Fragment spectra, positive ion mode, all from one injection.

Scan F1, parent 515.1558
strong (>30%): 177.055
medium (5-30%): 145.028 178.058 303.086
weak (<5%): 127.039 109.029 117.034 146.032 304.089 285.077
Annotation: Ion C26H27O11+, likely [M+H]+ of C26H26O11; structure open. Likely class: Cinnamic acids and derivatives. Retention 3.4 min.
Fragment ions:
- 109.029 = C6H5O2+
- 127.039 = C6H7O3+
- 145.028 = C9H5O2+
- 177.055 = C10H9O3+
- 303.086 = C16H15O6+
Ranked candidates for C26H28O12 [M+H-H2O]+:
- COc1cc(C=CC(=O)OC2C(O)C(O)C(O)C(OC(=O)C=Cc3ccc(O)c(OC)c3)C2O)ccc1O: 9%
- COc1cc(C=CC(=O)OC2C(O)C(O)C(OC(=O)C=Cc3ccc(O)c(OC)c3)C(O)C2O)ccc1O: 6%
- none of these: 85%

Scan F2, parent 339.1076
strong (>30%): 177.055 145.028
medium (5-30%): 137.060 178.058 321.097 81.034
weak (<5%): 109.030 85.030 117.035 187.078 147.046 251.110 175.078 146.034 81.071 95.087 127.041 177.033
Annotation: Best ion formula, uncertain: C16H19O8+. The call may need more than this one scan. Retention 3.5 min.
Fragment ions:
- 81.034 = C5H5O+
- 137.060 = C8H9O2+
- 145.028 = C9H5O2+
- 177.055 = C10H9O3+
- 321.097 = C16H17O7+

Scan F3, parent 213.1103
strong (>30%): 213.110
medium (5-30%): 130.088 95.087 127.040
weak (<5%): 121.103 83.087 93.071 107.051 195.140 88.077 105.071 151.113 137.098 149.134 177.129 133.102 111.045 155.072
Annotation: Best ion formula, uncertain: C9H18NaO4+. This ion alone may not settle the call. Retention 3.5 min.

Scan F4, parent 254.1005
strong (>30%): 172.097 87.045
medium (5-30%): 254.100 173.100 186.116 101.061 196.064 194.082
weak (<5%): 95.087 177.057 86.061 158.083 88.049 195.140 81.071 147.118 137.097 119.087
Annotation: Ion C10H17NNaO5+, likely [M+Na]+ of C10H17NO5; structure open. Likely class: Carboxylic acids and derivatives. This ion alone may not settle the call. Retention 3.5 min.
Fragment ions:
- 87.045 = C4H7O2+
- 172.097 = C8H14NO3+
- 194.082 = C10H12NO3+
- 254.100 = C10H17NNaO5+ (precursor)

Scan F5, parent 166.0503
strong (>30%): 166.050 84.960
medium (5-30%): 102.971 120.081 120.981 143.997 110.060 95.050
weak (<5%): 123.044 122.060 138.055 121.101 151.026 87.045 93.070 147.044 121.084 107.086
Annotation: Reads as calcium adduct ion (CaC2H12N3O3+). Retention 3.5 min.

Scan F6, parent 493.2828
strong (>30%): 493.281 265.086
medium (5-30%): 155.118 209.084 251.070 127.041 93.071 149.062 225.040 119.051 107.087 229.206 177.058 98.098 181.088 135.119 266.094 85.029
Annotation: By mass alone: 155.118 C8H15N2O+. Retention 3.5 min.

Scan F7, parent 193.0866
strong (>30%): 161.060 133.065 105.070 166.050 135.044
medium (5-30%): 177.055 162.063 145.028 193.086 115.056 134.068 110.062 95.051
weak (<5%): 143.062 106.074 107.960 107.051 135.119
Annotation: [M+H-H2O]+ of C11H14O4; probably Sinapyl alcohol, COc1cc(C=CCO)cc(OC)c1O or a near isomer. Likely class: Phenols. Retention 3.5 min.
Fragment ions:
- 105.070 = C8H9+
- 133.065 = C9H9O+
- 135.044 = C8H7O2+
- 145.028 = C9H5O2+
- 161.060 = C10H9O2+
- 177.055 = C10H9O3+
- 193.086 = C11H13O3+ (precursor)
Ranked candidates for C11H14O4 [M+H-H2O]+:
- Sinapyl alcohol, COc1cc(C=CCO)cc(OC)c1O: 18%
- none of these: 82%

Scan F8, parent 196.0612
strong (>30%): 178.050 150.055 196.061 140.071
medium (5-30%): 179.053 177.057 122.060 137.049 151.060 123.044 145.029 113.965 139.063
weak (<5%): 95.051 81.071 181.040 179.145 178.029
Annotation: [M+H]+ of C9H9NO4; best candidate, uncertain: 2-Hydroxy-7-methoxy-2H-1,4-benzoxazin-3(4H)-one, COc1ccc2c(c1)OC(O)C(=O)N2. Retention 3.5 min.
Fragment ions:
- 122.060 = C7H8NO+
- 123.044 = C7H7O2+
- 140.071 = C7H10NO2+
- 150.055 = C8H8NO2+
- 178.050 = C9H8NO3+
- 196.061 = C9H10NO4+ (precursor)
Ranked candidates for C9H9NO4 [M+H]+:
- 2-Hydroxy-7-methoxy-2H-1,4-benzoxazin-3(4H)-one, COc1ccc2c(c1)OC(O)C(=O)N2: 53%
- none of these: 47%

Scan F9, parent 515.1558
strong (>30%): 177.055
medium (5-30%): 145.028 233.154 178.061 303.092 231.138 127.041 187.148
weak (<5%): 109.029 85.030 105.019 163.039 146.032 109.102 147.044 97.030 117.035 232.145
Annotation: Best ion formula, uncertain: C26H27O11+. Retention 3.5 min.
Fragment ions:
- 109.029 = C6H5O2+
- 145.028 = C9H5O2+
- 177.055 = C10H9O3+
- 187.148 = C14H19+
- 231.138 = C15H19O2+
- 233.154 = C15H21O2+
Ranked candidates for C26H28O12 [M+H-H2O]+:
- COc1cc(C=CC(=O)OC2C(O)C(O)C(O)C(OC(=O)C=Cc3ccc(O)c(OC)c3)C2O)ccc1O: 9%
- COc1cc(C=CC(=O)OC2C(O)C(O)C(OC(=O)C=Cc3ccc(O)c(OC)c3)C(O)C2O)ccc1O: 6%
- none of these: 85%

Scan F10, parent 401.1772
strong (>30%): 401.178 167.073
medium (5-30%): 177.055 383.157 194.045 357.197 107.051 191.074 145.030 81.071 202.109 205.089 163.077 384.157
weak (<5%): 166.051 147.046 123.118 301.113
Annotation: Best ion formula, uncertain: C17H30NaO9+. This scan alone may not settle the call. Retention 3.6 min.

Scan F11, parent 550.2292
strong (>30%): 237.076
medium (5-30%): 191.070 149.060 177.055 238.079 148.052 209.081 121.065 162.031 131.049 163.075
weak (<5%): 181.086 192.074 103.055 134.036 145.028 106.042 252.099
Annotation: Ranked ion formulas (unconfirmed): C27H36NO11+ 0.69. Under C27H36NO11+: assigned ions: 237.076 C12H13O5+, 209.081 C11H13O4+, 191.070 C11H11O3+, 181.086 C10H13O3+, 177.055 C10H9O3+, 163.075 C10H11O2+, 149.060 C9H9O2+, 131.049 C9H7O+, 121.065 C8H9O+. Retention 3.6 min.

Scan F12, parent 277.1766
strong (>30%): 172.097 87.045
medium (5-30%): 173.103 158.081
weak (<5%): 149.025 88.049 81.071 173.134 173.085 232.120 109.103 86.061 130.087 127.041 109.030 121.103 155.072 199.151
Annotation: Best ion formula, uncertain: C12H25N2O5+. Retention 3.6 min.
Fragment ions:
- 87.045 = C4H7O2+
- 158.081 = C7H12NO3+
- 172.097 = C8H14NO3+

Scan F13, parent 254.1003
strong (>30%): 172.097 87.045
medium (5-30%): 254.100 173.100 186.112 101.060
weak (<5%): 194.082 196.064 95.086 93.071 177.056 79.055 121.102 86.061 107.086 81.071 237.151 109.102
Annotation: [M+Na]+ of C10H17NO5; best candidate, uncertain: 2-[acetyl(2-acetyloxyethyl)amino]ethyl acetate, CC(=O)OCCN(CCOC(C)=O)C(C)=O. Likely class: Carboxylic acids and derivatives. Retention 3.6 min.
Fragment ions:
- 87.045 = C4H7O2+
- 101.060 = C5H9O2+
- 172.097 = C8H14NO3+
- 186.112 = C9H16NO3+
- 194.082 = C10H12NO3+
- 254.100 = C10H17NNaO5+ (precursor)
Ranked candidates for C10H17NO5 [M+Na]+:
- 2-[acetyl(2-acetyloxyethyl)amino]ethyl acetate, CC(=O)OCCN(CCOC(C)=O)C(C)=O: 64%
- none of these: 36%

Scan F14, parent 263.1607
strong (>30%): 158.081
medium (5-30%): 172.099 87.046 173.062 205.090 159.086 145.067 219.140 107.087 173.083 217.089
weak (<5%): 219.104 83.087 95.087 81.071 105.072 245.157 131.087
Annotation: Best ion formula, uncertain: C11H23N2O5+. This scan alone may not settle the call. Retention 3.6 min.
Fragment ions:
- 81.071 = C6H9+
- 83.087 = C6H11+
- 107.087 = C8H11+
- 158.081 = C7H12NO3+
- 172.099 = C11H12N2+•

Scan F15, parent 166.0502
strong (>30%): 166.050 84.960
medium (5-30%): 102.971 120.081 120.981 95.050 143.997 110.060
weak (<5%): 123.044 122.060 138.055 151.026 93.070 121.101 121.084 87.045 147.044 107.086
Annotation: Reads as calcium adduct ion (CaC2H12N3O3+). Retention 3.6 min.

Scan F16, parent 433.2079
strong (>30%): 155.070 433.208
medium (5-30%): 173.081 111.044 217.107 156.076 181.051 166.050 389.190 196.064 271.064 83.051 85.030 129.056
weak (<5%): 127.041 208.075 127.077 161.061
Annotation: [M+H]+ of C20H32O10; best candidate, uncertain: 1,4,7,14,17,20-hexaoxacyclohexacosane-8,13,21,26-tetrone, O=C1CCCCC(=O)OCCOCCOC(=O)CCCCC(=O)OCCOCCO1. Likely class: Carboxylic acids and derivatives. This scan alone may not settle the call. Retention 3.6 min.
Fragment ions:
- 111.044 = C6H7O2+
- 155.070 = C8H11O3+
- 173.081 = C8H13O4+
- 181.051 = C9H9O4+
- 217.107 = C10H17O5+
- 433.208 = C20H33O10+ (precursor)
Ranked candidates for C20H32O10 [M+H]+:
- 1,4,7,14,17,20-hexaoxacyclohexacosane-8,13,21,26-tetrone, O=C1CCCCC(=O)OCCOCCOC(=O)CCCCC(=O)OCCOCCO1: 55%
- none of these: 45%

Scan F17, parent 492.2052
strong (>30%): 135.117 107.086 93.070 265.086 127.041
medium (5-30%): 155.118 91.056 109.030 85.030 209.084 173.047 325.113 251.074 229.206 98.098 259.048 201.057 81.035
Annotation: By mass alone: 155.118 C8H15N2O+, 135.117 C10H15+, 107.086 C8H11+, 93.070 C7H9+. Retention 3.6 min.

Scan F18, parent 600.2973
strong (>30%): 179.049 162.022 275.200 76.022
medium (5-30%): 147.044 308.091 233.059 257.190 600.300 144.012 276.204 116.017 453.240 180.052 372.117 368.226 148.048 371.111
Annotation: Best ion formula, uncertain: C28H46N3O9S+. Retention 3.7 min.
Fragment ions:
- 76.022 = C2H6NS+
- 116.017 = C4H6NOS+
- 144.012 = C5H6NO2S+
- 147.044 = C9H7O2+
- 162.022 = C5H8NO3S+
- 179.049 = C5H11N2O3S+
- 257.190 = C18H25O+
- 275.200 = C18H27O2+
- 308.091 = C10H18N3O6S+
- 368.226 = C20H34NO3S+
- 371.111 = C12H23N2O9S+
- 453.240 = C26H33N2O5+
- 600.300 = C28H46N3O9S+ (precursor)

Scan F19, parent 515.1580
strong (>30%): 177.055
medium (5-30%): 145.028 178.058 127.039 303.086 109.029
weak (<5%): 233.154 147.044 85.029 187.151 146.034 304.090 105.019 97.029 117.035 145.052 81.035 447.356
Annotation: By mass alone: 127.039 C6H7O3+, 109.029 C6H5O2+. Retention 3.7 min.

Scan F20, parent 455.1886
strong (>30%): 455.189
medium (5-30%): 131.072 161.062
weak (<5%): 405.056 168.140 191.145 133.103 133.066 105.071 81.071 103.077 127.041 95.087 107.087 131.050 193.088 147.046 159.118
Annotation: Ion formula C20H32NaO10+; adduct and structure open. This ion alone may not settle the call. Retention 3.7 min.

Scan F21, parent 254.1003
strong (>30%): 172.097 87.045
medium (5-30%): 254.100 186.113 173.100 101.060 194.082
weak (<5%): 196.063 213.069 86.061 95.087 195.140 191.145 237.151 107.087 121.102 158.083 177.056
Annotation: [M+Na]+ of C10H17NO5; best candidate, uncertain: 2-[acetyl(2-acetyloxyethyl)amino]ethyl acetate, CC(=O)OCCN(CCOC(C)=O)C(C)=O. Likely class: Carboxylic acids and derivatives. Retention 3.7 min.
Fragment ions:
- 87.045 = C4H7O2+
- 101.060 = C5H9O2+
- 172.097 = C8H14NO3+
- 186.113 = C9H16NO3+
- 194.082 = C10H12NO3+
- 254.100 = C10H17NNaO5+ (precursor)
Ranked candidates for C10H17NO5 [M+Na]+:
- 2-[acetyl(2-acetyloxyethyl)amino]ethyl acetate, CC(=O)OCCN(CCOC(C)=O)C(C)=O: 64%
- none of these: 36%

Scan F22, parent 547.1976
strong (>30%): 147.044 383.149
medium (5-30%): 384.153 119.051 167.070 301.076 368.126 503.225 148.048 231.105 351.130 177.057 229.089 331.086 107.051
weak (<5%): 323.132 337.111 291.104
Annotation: Ion C31H31O9+, likely [M+H]+ of C31H30O9; structure open. Retention 3.7 min.
Fragment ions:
- 147.044 = C9H7O2+
- 167.070 = C9H11O3+
- 383.149 = C22H23O6+

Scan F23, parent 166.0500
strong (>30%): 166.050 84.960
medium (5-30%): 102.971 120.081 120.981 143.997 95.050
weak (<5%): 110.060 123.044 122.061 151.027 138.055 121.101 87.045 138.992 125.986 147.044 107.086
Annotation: Reads as calcium adduct ion (CaC2H12N3O3+). Retention 3.7 min.

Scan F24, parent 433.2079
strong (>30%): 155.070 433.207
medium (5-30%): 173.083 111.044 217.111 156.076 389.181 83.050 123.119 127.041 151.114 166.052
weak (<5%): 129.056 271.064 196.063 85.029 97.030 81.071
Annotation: By mass alone: 111.044 C6H7O2+, 83.050 C5H7O+. Retention 3.7 min.

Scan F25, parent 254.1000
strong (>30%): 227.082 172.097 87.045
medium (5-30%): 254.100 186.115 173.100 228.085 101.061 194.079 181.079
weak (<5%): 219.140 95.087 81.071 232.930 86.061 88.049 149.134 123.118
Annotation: Ion C10H17NNaO5+, likely [M+Na]+ of C10H17NO5; structure open. Likely class: Carboxylic acids and derivatives. This ion alone may not settle the call. Retention 3.8 min.
Fragment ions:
- 87.045 = C4H7O2+
- 172.097 = C8H14NO3+
- 194.079 = C8H13NNaO3+
- 254.100 = C10H17NNaO5+ (precursor)

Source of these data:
Source: Zea mays
Instrument: Q-Exactive
Sample metadata: method: Q-Exactive LC-MS/MS; health: healthy
Dataset: 3D-Maize I
